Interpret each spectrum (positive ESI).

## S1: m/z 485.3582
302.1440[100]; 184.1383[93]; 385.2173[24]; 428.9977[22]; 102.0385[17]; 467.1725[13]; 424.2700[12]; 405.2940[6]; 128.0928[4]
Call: Ion formula C26H49N2O6+; adduct and structure open. This scan alone may not settle the call. Much of the strong signal is not assigned to this ion. tR 199 s.

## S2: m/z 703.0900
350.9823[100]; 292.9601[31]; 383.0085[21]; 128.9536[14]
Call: Formula candidates: C21H29N4O19P2+ 0.28. tR 157 s.

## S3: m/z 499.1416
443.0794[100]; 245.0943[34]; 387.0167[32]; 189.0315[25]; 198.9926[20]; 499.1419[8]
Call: Losses from the precursor: C4H8 to 443.0794. Formula candidates: C15H32O16P+ 0.12. tR 209 s.

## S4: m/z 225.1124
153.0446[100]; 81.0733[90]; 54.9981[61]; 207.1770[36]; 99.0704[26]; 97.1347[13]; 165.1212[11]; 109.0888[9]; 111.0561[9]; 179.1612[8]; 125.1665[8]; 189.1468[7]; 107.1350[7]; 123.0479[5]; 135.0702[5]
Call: Ion formula probably C12H17O4+. This scan alone may not settle the call. Much of the strong signal is not assigned to this ion. tR 219 s.

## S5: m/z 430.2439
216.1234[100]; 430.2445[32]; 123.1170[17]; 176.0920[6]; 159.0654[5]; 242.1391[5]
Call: [M+H]+ of C21H35NO8, probably COC(=O)CCC(=O)OCCN1C(C)(C)CC(OC(=O)CCC(=O)OC)CC1(C)C. Class: Carboxylic acids and derivatives. Confidence 0.76. tR 232 s.
Annotated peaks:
  430.2445 C21H36NO8+ precursor
  242.1391 C12H20NO4+
  216.1234 C10H18NO4+
  176.0920 C7H14NO4+
  159.0654 C7H11O4+ from *CCOC(=O)CCC(=O)OC
  123.1170 C9H15+
Ranked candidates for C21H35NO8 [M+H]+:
  COC(=O)CCC(=O)OCCN1C(C)(C)CC(OC(=O)CCC(=O)OC)CC1(C)C (0.76)
  none of these (0.24)

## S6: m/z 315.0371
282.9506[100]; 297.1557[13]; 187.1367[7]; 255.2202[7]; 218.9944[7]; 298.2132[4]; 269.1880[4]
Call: Ion formula probably C7H18NaO8P2+. This scan alone may not settle the call. Much of the strong signal is not assigned to this ion. tR 145 s.

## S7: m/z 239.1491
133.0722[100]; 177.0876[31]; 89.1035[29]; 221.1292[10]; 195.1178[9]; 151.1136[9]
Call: Ion formula C10H23O6+; adduct and structure open. This scan alone may not settle the call. Much of the strong signal is not assigned to this ion. tR 143 s.

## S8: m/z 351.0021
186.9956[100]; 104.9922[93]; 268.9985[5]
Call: Probably not a sample metabolite as such: salt cluster ion, C8H12O8Na5+. Confidence 0.97. tR 154 s.

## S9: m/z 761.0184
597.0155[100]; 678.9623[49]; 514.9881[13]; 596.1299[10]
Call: Probably not a sample metabolite as such: salt cluster ion, C18H27O18Na10+. This scan alone may not settle the call. Confidence 0.84. tR 152 s.

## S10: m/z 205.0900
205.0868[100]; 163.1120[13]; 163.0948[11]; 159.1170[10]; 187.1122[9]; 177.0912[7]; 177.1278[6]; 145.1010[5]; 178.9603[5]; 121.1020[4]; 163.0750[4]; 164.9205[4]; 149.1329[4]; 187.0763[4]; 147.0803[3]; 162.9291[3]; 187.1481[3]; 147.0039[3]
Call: No annotation. tR 185 s.

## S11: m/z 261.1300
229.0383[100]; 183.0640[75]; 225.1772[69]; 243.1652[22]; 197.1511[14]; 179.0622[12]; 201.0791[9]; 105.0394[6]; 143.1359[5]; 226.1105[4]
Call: Ion formula C10H22NaO6+; adduct and structure open. This ion alone may not settle the call. tR 153 s.

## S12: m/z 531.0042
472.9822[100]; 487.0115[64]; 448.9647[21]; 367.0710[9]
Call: Reads as inorganic or metal-containing ion. Confidence 0.80. tR 166 s.

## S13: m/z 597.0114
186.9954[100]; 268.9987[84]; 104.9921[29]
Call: Probably not a sample metabolite as such: salt cluster ion, C14H21O14Na8+. Confidence 0.94. tR 150 s.

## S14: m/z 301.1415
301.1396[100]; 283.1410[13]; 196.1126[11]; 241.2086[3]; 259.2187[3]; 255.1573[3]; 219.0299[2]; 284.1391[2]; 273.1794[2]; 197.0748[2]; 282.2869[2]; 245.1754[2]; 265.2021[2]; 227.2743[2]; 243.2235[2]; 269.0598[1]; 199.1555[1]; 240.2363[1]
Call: Ion formula probably C16H22NaO4+. This scan alone may not settle the call. tR 171 s.

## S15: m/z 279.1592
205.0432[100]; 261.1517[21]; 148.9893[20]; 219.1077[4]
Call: Ion formula C16H23O4+; adduct and structure open. This scan alone may not settle the call. Much of the strong signal is not assigned to this ion. tR 208 s.

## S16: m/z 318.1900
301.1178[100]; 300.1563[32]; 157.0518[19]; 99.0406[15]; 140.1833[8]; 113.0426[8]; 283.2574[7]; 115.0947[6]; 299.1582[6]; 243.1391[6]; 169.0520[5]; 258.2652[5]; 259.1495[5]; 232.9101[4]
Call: Ion formula C15H28NO6+; adduct and structure open. This scan alone may not settle the call. Much of the strong signal is not assigned to this ion. tR 200 s.

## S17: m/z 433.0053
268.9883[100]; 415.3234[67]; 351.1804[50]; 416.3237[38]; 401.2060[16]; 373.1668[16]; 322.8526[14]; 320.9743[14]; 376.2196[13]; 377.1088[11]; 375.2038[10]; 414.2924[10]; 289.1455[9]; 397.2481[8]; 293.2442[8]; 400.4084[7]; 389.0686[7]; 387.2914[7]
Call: Probably not a sample metabolite as such: salt cluster ion, C10H15O10Na6+. This scan alone may not settle the call. Confidence 0.85. tR 173 s.

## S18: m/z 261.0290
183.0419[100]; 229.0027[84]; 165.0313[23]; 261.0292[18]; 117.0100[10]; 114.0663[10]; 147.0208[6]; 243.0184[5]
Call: Reads as metal adduct ion. Confidence 0.72. tR 140 s.

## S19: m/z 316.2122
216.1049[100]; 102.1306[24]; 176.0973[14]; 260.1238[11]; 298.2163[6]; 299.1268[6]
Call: Ion formula C16H30NO5+; adduct and structure open. This scan alone may not settle the call. Much of the strong signal is not assigned to this ion. tR 188 s.

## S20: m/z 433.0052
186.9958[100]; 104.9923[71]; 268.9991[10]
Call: Probably not a sample metabolite as such: salt cluster ion, C10H15O10Na6+. Confidence 0.87. tR 152 s.

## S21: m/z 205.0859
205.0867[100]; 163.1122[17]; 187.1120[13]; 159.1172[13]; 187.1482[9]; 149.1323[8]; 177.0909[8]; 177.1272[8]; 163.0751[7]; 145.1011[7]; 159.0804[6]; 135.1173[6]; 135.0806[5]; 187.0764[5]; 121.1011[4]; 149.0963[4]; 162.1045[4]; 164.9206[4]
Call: Ion formula C12H13O3+; adduct and structure open. This scan alone may not settle the call. tR 196 s.

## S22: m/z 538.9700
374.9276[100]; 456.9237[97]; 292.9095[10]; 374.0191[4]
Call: Reads as inorganic or metal-containing ion. This scan alone may not settle the call. Confidence 0.78. tR 164 s.

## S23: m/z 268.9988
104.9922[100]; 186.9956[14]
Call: Probably not a sample metabolite as such: salt cluster ion, C6H9O6Na4+. Confidence 0.97. tR 168 s.

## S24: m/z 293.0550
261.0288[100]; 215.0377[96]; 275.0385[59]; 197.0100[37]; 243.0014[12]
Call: Ion formula probably C7H19O8P2+. This ion alone may not settle the call. Much of the strong signal is not assigned to this ion. tR 146 s.

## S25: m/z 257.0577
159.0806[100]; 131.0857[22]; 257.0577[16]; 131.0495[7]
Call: Ion formula probably C11H14O5P+. Confidence 0.57. tR 180 s.
Annotated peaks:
  257.0577 C11H14O5P+ precursor
  159.0806 C11H11O+ (H3PO4 lost)
  131.0857 C10H11+
  131.0495 C9H7O+

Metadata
Organism: Homo sapiens
MS platform: LTQ Velos ETD
Preparation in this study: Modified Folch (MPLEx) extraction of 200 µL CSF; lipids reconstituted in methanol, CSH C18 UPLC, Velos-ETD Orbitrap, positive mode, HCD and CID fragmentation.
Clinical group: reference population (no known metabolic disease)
Material: cerebrospinal fluid
Method: lipidomics LC-MS/MS positive mode
Data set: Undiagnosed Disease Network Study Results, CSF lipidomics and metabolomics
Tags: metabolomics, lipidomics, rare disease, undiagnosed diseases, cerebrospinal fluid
